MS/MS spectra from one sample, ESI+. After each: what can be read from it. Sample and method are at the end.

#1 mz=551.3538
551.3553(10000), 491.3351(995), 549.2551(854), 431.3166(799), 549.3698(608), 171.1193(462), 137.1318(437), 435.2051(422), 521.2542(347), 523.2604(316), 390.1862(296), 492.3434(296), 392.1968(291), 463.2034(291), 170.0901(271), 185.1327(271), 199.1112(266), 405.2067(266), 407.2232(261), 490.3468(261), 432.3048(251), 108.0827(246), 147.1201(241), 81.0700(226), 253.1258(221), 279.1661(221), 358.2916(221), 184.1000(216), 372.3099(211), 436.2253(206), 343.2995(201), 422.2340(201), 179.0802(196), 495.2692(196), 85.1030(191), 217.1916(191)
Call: Fragments with one fitting formula: 137.1318 C10H17+, 81.0700 C6H9+. RT = 355 s

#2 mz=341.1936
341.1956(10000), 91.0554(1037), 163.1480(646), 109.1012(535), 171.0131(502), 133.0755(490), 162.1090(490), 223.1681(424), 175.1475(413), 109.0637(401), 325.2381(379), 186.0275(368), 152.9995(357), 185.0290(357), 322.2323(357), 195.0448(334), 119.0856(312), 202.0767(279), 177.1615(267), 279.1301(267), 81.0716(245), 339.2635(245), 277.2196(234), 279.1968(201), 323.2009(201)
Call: Fragments with one fitting formula: 163.1480 C12H19+, 133.0755 C8H9N2+, 119.0856 C9H11+, 109.1012 C8H13+. RT = 233 s

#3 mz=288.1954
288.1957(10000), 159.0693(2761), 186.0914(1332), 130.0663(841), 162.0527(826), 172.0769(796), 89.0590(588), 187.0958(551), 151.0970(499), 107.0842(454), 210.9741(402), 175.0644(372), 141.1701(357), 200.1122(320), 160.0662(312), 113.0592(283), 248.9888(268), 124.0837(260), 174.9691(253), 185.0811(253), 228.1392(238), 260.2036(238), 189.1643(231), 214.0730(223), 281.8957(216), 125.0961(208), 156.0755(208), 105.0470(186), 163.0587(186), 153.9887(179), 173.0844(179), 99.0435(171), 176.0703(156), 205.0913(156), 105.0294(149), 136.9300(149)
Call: The ion is C18H26NO2+. RT = 243 s

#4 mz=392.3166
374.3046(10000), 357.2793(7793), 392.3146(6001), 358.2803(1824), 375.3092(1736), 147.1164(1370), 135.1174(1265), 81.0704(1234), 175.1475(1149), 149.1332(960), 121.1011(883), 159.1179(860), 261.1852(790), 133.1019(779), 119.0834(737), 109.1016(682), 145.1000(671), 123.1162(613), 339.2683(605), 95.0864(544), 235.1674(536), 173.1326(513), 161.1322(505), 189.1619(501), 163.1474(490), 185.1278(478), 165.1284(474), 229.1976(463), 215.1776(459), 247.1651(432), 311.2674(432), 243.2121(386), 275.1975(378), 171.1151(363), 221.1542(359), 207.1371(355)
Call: Tentatively CC(CCC(=O)O)C1CCC2C3C(O)CC4CC(N)CCC4(C)C3CCC12C or a related isomer (C24H41NO3, [M+H]+). Estimated probability 0.50. RT = 193 s.
Ranked candidates for C24H41NO3 [M+H]+: 0.11 CC(CCC(=O)O)C1CCC2C3C(O)CC4CC(N)CCC4(C)C3CCC12C; 0.08 CC(CCC(=O)O)C1CCC2C3CCC4CC(N)CCC4(C)C3CC(O)C12C; 0.81 other
Peak formulas, by exact mass: 81.0704: C6H9+; 109.1016: C8H13+; 121.1011: C9H13+; 123.1162: C9H15+; 135.1174: C10H15+; 145.1000: C11H13+; 147.1164: C11H15+; 161.1322: C12H17+; 163.1474: C12H19+; 173.1326: C13H17+; 175.1475: C13H19+; 261.1852: C17H25O2+; 339.2683: C24H35O+ loss of 2 H2O + NH3; 357.2793: C24H37O2+ loss of H2O + NH3; 374.3046: C24H40NO2+ loss of H2O; 392.3146: C24H42NO3+ (precursor)

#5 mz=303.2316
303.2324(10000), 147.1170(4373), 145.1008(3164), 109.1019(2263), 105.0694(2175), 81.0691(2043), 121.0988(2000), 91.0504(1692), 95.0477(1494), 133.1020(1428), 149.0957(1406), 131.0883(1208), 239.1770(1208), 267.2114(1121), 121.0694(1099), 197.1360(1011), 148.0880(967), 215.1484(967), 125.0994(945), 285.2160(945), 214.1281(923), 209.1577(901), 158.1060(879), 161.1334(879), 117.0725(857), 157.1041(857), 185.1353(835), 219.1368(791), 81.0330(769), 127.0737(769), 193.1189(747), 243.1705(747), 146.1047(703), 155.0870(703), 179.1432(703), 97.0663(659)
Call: The ion is C20H31O2+. RT = 333 s

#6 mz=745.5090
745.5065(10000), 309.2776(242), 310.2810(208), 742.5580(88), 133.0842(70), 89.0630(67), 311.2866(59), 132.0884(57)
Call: Ion formula probably C38H74NaO12+. This scan alone may not settle the call. RT = 334 s

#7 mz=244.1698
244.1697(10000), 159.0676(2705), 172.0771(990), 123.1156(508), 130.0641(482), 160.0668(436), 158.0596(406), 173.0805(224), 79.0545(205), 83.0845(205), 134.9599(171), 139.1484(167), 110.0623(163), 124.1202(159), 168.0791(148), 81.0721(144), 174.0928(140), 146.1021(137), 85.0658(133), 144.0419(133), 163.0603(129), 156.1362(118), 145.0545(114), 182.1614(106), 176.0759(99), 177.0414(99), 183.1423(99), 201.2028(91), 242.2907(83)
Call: [M+H]+ of C16H21NO; best candidate, uncertain: HHQ, CCCCCCCc1cc(=O)c2ccccc2[nH]1. This scan alone may not settle the call. Estimated probability 0.55. RT = 204 s.
Ranked candidates for C16H21NO [M+H]+: 0.55 HHQ, CCCCCCCc1cc(=O)c2ccccc2[nH]1; 0.11 2-(5-methylhexyl)-1H-quinolin-4-one, CC(C)CCCCc1cc(=O)c2ccccc2[nH]1; 0.04 2-hexyl-1-methylquinolin-4-one, CCCCCCc1cc(=O)c2ccccc2n1C; 0.30 other
Peak formulas, by exact mass: 79.0545: C6H7+; 83.0845: C6H11+; 123.1156: C9H15+; 130.0641: C9H8N+; 139.1484: C10H19+; 158.0596: C10H8NO+ loss of C6H14; 159.0676: C10H9NO+•; 244.1697: C16H22NO+ (precursor)

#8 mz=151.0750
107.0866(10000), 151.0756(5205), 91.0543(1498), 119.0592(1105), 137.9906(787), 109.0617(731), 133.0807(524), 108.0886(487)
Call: The ion is C9H11O2+. This scan alone may not settle the call. RT = 179 s

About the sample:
Organism: Homo sapiens
Mass spectrometer: maXis
Study design: Human fecal swab extracts from a citizen-science cohort were profiled by untargeted LC-MS/MS to explore the stool metabolome. Samples were chosen to contrast antibiotic use history and the number of different plants eaten per week. Swab and solvent blanks were run alongside the samples.
Sample: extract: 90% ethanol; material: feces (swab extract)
Dataset: AMG 500 09202016
